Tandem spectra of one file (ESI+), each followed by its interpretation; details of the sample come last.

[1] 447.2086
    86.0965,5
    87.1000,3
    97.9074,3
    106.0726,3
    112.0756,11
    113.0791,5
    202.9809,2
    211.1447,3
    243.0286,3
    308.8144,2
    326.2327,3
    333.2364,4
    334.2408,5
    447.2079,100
Low-mass fragments fit 112.0756 C6H10NO+, 86.0965 C5H12N+. Commonly read as 86.0965 (leucine or isoleucine immonium), though other structures fit. RT = 234 s

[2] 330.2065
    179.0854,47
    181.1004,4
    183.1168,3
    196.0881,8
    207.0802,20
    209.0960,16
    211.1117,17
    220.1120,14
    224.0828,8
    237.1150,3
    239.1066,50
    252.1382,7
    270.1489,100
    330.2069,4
Assigned ions: 270.1489 C17H20NO2+, 211.1117 C15H15O+, 179.0854 C14H11+. Tentative composition C20H28NO3+. (p = 0.75). RT = 242 s

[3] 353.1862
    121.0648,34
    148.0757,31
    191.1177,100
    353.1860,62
Peaks explained: 191.1177 C11H15N2O+, 148.0757 C9H10NO+, 121.0648 C8H9O+. Likely COc1ccc(CCC(=O)N2CC3CC(C2)c2cccc(=O)n2C3)cc1 (C21H24N2O3, [M+H]+). Class: Lupin alkaloids. (p = 0.85). RT = 245 s.
Possible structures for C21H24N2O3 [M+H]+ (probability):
  COc1ccc(CCC(=O)N2CC3CC(C2)c2cccc(=O)n2C3)cc1 0.85
  not listed 0.15

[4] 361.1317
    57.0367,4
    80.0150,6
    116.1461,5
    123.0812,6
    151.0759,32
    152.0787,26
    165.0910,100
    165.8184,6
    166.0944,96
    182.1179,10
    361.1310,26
[M+K]+ of C20H22N2O2; best candidate, uncertain: O=C(CCc1ccccc1)N1CC2CC(C1)c1cccc(=O)n1C2. This ion alone may not settle the call. (p = 0.67). RT = 245 s

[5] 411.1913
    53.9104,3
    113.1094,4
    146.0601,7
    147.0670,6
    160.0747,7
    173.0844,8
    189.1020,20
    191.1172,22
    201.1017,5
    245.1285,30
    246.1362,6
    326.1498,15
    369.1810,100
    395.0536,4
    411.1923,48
Neutral losses: C2H2O to 369.1810. Fragments: 369.1810 C21H25N2O4+, 245.1285 C14H17N2O2+, 191.1172 C11H15N2O+, 189.1020 C11H13N2O+. C23H27N2O5+; most likely C23H26N2O5 as [M+H]+. No structure assigned. (p = 0.72). RT = 247 s

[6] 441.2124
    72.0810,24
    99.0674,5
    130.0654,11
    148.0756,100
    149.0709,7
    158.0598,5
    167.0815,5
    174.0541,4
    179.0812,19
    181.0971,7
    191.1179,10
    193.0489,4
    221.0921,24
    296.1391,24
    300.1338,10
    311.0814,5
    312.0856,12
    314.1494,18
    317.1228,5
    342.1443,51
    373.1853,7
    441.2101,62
Low-mass fragments fit 167.0815 C8H11N2O2+, 130.0654 C9H8N+, 72.0810 C4H10N+. RT = 248 s

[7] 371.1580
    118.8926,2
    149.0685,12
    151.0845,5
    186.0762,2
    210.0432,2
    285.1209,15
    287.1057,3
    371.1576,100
Assigned ions: 285.1209 C14H18N2NaO3+, 186.0762 C8H12NO4+, 151.0845 C6H12N2NaO+, 149.0685 C6H10N2NaO+. C18H24N2NaO5+; most likely C18H24N2O5 as [M+Na]+. No structure assigned. (p = 0.73). RT = 253 s

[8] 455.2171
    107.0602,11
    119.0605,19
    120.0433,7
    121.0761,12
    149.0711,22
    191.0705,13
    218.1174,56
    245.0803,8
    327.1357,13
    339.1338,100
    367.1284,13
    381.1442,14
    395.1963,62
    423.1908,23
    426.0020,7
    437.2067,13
Neutral losses: H2O to 437.2067, CH4O to 423.1908, C2H4O2 to 395.1963. Candidate ion formulas, none certain: C25H31N2O6+ 0.60; C17H35N4O8S+ 0.09. If right, neutral C25H30N2O6, [M+H]+. If C25H31N2O6+: assigned ions: 395.1963 C23H27N2O4+, 339.1338 C19H19N2O4+. RT = 255 s

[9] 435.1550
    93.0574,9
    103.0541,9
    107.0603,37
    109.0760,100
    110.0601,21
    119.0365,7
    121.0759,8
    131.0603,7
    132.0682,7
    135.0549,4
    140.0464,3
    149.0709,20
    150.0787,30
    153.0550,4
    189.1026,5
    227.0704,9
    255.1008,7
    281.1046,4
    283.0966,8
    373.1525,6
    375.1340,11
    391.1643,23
Neutral losses: CO2 to 391.1643, C2H4O2 to 375.1340. Candidate ion formulas, none certain: C24H23N2O6+ 0.80. If right, neutral C24H22N2O6, [M+H]+. If C24H23N2O6+: assigned ions: 391.1643 C23H23N2O4+, 110.0601 C6H8NO+, 109.0760 C6H9N2+, 107.0603 C6H7N2+. RT = 258 s

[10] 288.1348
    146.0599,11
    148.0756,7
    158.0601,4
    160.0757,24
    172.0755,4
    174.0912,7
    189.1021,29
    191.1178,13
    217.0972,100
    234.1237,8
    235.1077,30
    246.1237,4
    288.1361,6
Fragments: 235.1077 C12H15N2O3+, 217.0972 C12H13N2O2+, 189.1021 C11H13N2O+. [M+H-H2O]+ of C15H19N3O4; a weak lead is CC(NC(=O)N1CC2CC(C1)c1cccc(=O)n1C2)C(=O)O or something close to it. (p = 0.52). RT = 259 s.
Possible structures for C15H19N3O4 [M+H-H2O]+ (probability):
  CC(NC(=O)N1CC2CC(C1)c1cccc(=O)n1C2)C(=O)O 0.42
  not listed 0.58

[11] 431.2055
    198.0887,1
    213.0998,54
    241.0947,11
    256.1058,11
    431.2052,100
Main product ions: 241.0947 C12H14N2NaO2+, 213.0998 C11H14N2NaO+. Tentative composition C23H28N4NaO3+. (p = 0.50). RT = 260 s

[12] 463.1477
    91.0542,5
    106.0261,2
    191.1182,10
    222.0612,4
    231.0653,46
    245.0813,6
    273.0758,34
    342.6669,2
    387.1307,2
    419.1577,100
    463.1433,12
Neutral losses: CO2 to 419.1577. Candidate ion formulas, none certain: C18H28N2O10P+ 0.59. If C18H28N2O10P+: main product ions: 419.1577 C17H28N2O8P+, 231.0653 C13H11O4+. RT = 263 s

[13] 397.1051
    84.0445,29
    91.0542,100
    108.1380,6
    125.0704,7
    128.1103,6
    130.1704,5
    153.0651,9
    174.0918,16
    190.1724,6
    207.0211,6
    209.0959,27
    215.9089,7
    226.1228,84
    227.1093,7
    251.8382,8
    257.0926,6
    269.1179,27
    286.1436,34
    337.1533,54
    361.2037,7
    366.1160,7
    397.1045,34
Low-mass fragments fit 91.0542 C7H7+, 84.0445 C4H6NO+. Commonly read as 91.0542 (benzyl or tropylium), 84.0445 (glutamate or glutamine fragment), though other structures fit. RT = 265 s

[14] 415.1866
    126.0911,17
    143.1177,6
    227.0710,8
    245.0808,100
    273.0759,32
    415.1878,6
Fragments: 273.0759 C15H13O5+, 245.0808 C14H13O4+, 227.0710 C14H11O3+, 143.1177 C7H15N2O+, 126.0911 C7H12NO+. Tentative composition C22H27N2O6+. (p = 0.72). RT = 267 s

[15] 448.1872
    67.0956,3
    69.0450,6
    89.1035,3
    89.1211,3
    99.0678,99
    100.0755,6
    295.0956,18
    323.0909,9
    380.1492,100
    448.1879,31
Main product ions: 380.1492 C22H22NO5+, 323.0909 C19H15O5+, 295.0956 C18H15O4+. [M+H]+ of C25H25N3O5; best candidate, uncertain: COc1ccc(-c2cc(=O)oc3c(C)c(OCC(=O)NCCCn4ccnc4)ccc23)cc1. Class: Neoflavonoids. (p = 0.55). RT = 274 s.
Possible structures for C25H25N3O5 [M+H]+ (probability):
  COc1ccc(-c2cc(=O)oc3c(C)c(OCC(=O)NCCCn4ccnc4)ccc23)cc1 0.55
  not listed 0.45

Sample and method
MS platform: Q Exactive
Preparation in this study: Natural product library mixture, with and without UV exposure, analysed by LC-MS on a Q Exactive.
Treatment: UV light exposure
Material: natural products mixture
Title: NIH Natural products mixture exposed to UV light
Repository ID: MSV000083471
